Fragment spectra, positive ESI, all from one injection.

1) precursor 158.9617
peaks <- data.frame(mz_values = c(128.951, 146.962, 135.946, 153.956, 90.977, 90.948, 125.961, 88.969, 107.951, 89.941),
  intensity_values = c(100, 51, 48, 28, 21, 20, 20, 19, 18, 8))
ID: Likely inorganic or metal-containing ion. Retention time: 0.3 min.

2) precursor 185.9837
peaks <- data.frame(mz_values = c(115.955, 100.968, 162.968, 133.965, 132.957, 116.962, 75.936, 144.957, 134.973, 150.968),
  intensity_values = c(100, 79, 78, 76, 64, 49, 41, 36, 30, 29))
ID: Likely inorganic or metal-containing ion. Retention time: 0.4 min.

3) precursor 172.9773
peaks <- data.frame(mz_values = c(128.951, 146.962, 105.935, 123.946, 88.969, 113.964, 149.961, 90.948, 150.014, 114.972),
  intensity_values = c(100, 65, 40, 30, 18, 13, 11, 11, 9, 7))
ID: Likely inorganic or metal-containing ion. Retention time: 0.4 min.

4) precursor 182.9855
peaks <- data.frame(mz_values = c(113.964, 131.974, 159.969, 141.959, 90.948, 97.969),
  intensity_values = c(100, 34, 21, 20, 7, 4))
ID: Likely inorganic or metal-containing ion. Retention time: 0.4 min.

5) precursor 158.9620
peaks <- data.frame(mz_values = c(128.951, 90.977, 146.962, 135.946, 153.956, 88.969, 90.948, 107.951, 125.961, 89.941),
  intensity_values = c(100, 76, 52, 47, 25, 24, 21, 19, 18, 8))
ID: Likely inorganic or metal-containing ion. Retention time: 1.0 min.

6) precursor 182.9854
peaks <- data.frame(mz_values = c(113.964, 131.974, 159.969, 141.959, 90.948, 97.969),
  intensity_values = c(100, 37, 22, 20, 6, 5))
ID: Likely inorganic or metal-containing ion. Retention time: 1.5 min.

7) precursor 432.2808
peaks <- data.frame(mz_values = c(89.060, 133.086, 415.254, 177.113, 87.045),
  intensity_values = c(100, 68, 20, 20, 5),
  ion = c("C4H9O2+ (piece *CCOCCO)", "C6H13O3+ (piece *CCOCCOCCO)", "C18H39O10+ loss of NH3", "C8H17O4+ (piece *CCOCCOCCOCCO)", "C4H7O2+"))
ID: [M+NH4]+ of C18H38O10, probably Nonaethylene glycol, OCCOCCOCCOCCOCCOCCOCCOCCOCCO. Likely class: Organooxygen compounds. Retention time: 3.9 min.
Structure candidates for C18H38O10 [M+NH4]+, most likely first: Nonaethylene glycol, OCCOCCOCCOCCOCCOCCOCCOCCOCCO: 0.88; none of these: 0.12

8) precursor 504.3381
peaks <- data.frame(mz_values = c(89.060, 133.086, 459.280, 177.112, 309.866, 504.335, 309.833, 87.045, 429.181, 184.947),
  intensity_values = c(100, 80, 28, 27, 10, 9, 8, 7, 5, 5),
  ion = c("C4H9O2+", "C6H13O3+", "C20H43O11+ loss of C2H7N", "C8H17O4+", NA, "precursor", NA, "C4H7O2+", NA, NA))
ID: Tentatively CCOCCOCCOCCOCCOCCOCCOCCOCCOCCOCCO (C22H46O11, [M+NH4]+). Retention time: 4.0 min.
Structure candidates for C22H46O11 [M+NH4]+, most likely first: CCOCCOCCOCCOCCOCCOCCOCCOCCOCCOCCO: 0.63; OCCOCCOCCOCCOCCCCOCCOCCOCCOCCOCCO: 0.03; none of these: 0.34

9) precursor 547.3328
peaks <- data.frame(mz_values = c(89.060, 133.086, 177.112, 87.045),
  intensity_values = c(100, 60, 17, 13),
  ion = c("C4H9O2+ (piece *CCOCCO)", "C6H13O3+ (piece *CCOCCOCCO)", "C8H17O4+ (piece *CCOCCOCCOCCO)", "C4H7O2+"))
ID: [M+H]+ of C24H50O13, probably dodecaethylene glycol, OCCOCCOCCOCCOCCOCCOCCOCCOCCOCCOCCOCCO. Likely class: Organooxygen compounds. Retention time: 4.3 min.
Structure candidates for C24H50O13 [M+H]+, most likely first: dodecaethylene glycol, OCCOCCOCCOCCOCCOCCOCCOCCOCCOCCOCCOCCO: 0.84; none of these: 0.16

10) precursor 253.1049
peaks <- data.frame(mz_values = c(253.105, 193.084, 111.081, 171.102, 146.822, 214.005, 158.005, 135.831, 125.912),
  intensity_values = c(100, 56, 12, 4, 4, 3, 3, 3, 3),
  ion = c("precursor", "C9H14NaO3+ loss of C2H4O2", "C7H11O+", "C9H15O3+ loss of C2H3NaO2", NA, NA, NA, NA, NA))
ID: Ion formula probably C11H18NaO5+. Retention time: 5.0 min.

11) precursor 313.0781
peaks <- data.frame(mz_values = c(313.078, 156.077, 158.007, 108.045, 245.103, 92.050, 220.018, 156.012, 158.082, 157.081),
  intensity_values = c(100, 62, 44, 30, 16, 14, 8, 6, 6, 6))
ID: Tentatively Sulfadimethoxine, COc1cc(NS(=O)(=O)c2ccc(N)cc2)nc(OC)n1 (C12H14N4O4S, [M+H]+). What was isolated is the M+2 isotope of that ion. Retention time: 5.5 min.

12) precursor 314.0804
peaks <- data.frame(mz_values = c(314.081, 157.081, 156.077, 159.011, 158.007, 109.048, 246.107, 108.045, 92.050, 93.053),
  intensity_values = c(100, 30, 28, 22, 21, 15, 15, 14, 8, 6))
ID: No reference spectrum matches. No formula scored well. Low-mass fragments fit 156.077 C6H10N3O2+, 108.045 C6H6NO+, 92.050 C6H6N+. Retention time: 5.6 min.

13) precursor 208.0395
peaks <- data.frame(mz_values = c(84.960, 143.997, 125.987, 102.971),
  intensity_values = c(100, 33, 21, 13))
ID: Reads as calcium adduct ion (CaC7H10N3O2+). Retention time: 5.6 min.

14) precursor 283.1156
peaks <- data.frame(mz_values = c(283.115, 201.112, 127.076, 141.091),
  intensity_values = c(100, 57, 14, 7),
  ion = c("precursor", "C10H17O4+ loss of C2H3NaO2", "C7H11O2+", "C8H13O2+"))
ID: Ion formula probably C12H20NaO6+. Retention time: 6.1 min.
Structure candidates for C12H20O6 [M+Na]+, most likely first: COC1(C)CC(OC(C)=O)OC(C)C1OC(C)=O: 0.10; 2,2-bis(acetyloxymethyl)butyl acetate, CCC(COC(C)=O)(COC(C)=O)COC(C)=O: 0.07; none of these: 0.83

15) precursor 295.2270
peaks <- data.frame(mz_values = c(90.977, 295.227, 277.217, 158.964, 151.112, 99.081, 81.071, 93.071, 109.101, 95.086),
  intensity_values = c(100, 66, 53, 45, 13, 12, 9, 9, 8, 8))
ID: Ion C18H31O3+, likely [M+H]+ of C18H30O3; structure open. Retention time: 7.2 min.

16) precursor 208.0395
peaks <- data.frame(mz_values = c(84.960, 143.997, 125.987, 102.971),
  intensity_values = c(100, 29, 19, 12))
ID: Reads as calcium adduct ion (CaC7H10N3O2+). Retention time: 7.4 min.

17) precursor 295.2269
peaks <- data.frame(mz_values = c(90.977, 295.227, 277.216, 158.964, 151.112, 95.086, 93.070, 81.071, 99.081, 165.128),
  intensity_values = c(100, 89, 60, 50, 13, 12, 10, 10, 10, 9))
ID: Ion C18H31O3+, likely [M+H]+ of C18H30O3; structure open. Retention time: 7.9 min.

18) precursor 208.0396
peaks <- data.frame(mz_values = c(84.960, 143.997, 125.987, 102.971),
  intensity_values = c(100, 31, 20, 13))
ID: Reads as calcium adduct ion (CaC7H10N3O2+). Retention time: 8.3 min.

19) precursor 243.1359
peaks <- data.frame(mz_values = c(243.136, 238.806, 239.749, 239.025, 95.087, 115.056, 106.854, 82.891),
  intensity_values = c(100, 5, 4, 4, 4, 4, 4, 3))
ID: Ion formula probably C14H20NaO2+. A better scan would help confirm this. Retention time: 9.5 min.

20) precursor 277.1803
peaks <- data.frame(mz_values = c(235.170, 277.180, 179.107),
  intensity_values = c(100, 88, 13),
  ion = c("C15H23O2+ loss of C2H2O", "precursor", "C11H15O2+ loss of C6H10O"))
ID: Ion C17H25O3+, likely [M+H]+ of C17H24O3; structure open. Retention time: 9.7 min.
Structure candidates for C17H24O3 [M+H]+, most likely first: (3,6-ditert-butyl-2-formylphenyl) acetate, CC(=O)Oc1c(C(C)(C)C)ccc(C(C)(C)C)c1C=O: 0.09; (2,6-ditert-butyl-4-formylphenyl) acetate, CC(=O)Oc1c(C(C)(C)C)cc(C=O)cc1C(C)(C)C: 0.04; CC(=O)OC=C1C=C(C(C)(C)C)C(=O)C(C(C)(C)C)=C1: 0.03; none of these: 0.84

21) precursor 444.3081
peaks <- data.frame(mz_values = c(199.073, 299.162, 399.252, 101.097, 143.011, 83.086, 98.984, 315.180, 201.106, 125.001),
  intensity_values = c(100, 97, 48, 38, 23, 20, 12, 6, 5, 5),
  ion = c("C6H16O5P+", "C12H28O6P+", "C18H40O7P+ loss of C2H7N", "C6H13O+", "C2H8O5P+", "C6H11+", "H4O4P+", NA, NA, NA))
ID: Ion C20H47NO7P+, likely [M+NH4]+ of C20H43O7P; structure open. Retention time: 9.7 min.
Structure candidates for C20H43O7P [M+NH4]+, most likely first: CCCCCCOCCOP(=O)(OCCOCCCC)OCCOCCCC (in silico): 0.10; none of these: 0.90

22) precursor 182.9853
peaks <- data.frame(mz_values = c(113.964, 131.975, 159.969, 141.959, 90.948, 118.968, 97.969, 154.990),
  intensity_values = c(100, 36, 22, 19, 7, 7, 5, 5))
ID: Likely inorganic or metal-containing ion. Retention time: 9.9 min.

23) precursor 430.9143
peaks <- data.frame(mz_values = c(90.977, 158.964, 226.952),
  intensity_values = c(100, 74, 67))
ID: Reads as salt cluster ion (C6H6O12Na7+). Retention time: 9.9 min.

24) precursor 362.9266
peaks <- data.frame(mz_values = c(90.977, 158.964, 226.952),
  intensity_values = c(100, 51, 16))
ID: Reads as salt cluster ion (C5H5O10Na6+). Retention time: 9.9 min.

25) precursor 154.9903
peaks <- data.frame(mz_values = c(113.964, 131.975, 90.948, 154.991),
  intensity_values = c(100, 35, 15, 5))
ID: Likely inorganic or metal-containing ion. Retention time: 9.9 min.

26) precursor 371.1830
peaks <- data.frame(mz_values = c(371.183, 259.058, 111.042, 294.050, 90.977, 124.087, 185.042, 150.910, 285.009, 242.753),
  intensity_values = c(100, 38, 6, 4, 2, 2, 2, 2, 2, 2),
  ion = c("precursor", "C12H12NaO5+", "C4H8NaO2+", NA, NA, NA, NA, NA, NA, NA))
ID: Ion C20H28NaO5+, likely [M+Na]+ of C20H28O5; structure open. Retention time: 10.1 min.

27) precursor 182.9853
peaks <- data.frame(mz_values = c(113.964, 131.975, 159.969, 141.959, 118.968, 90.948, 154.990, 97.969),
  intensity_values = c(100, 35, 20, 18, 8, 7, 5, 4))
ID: Likely inorganic or metal-containing ion. Retention time: 10.2 min.

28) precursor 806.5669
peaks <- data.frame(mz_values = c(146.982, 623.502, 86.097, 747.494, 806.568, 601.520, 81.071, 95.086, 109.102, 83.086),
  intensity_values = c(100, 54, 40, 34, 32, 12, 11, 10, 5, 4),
  ion = c("C2H5NaO4P+", NA, "C5H12N+", "C41H73NaO8P+ loss of C3H9N", "precursor", NA, "C6H9+", "C7H11+", "C8H13+", "C6H11+"))
ID: Ion formula probably C44H82NNaO8P+. Likely class: Glycerophospholipids. Retention time: 10.3 min.

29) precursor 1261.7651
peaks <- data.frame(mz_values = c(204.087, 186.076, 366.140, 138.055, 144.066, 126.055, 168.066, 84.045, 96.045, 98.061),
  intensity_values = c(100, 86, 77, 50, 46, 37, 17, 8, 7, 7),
  ion = c("C8H14NO5+", "C8H12NO4+", "C14H24NO10+", "C7H8NO2+", "C6H10NO3+", "C6H8NO2+", "C8H10NO3+", "C4H6NO+", "C5H6NO+", "C5H8NO+"))
ID: Ion formula probably C60H113N2O25+. This ion alone may not settle the call. Retention time: 10.3 min.

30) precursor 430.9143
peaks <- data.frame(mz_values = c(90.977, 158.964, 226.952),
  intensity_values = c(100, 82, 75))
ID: Reads as salt cluster ion (C6H6O12Na7+). Retention time: 10.4 min.

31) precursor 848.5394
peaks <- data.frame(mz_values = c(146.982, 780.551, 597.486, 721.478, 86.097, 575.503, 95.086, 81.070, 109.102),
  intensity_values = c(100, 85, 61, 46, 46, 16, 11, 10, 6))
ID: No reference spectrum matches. No formula scored well. Low-mass fragments fit 109.102 C8H13+, 95.086 C7H11+, 86.097 C5H12N+, 81.070 C6H9+. Retention time: 10.4 min.

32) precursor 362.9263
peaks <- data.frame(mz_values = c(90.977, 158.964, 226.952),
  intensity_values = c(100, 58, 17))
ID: Reads as salt cluster ion (C5H5O10Na6+). Retention time: 10.4 min.

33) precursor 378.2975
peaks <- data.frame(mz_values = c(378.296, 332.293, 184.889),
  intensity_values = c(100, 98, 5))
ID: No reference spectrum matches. Formula candidates: C18H40N3O5+ 0.33. Precursor loses CH2O2 to 332.293. Retention time: 10.4 min.

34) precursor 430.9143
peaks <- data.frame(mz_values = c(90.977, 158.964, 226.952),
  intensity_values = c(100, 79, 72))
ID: Reads as salt cluster ion (C6H6O12Na7+). Retention time: 10.5 min.

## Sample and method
Acquired on: Q Exactive
Run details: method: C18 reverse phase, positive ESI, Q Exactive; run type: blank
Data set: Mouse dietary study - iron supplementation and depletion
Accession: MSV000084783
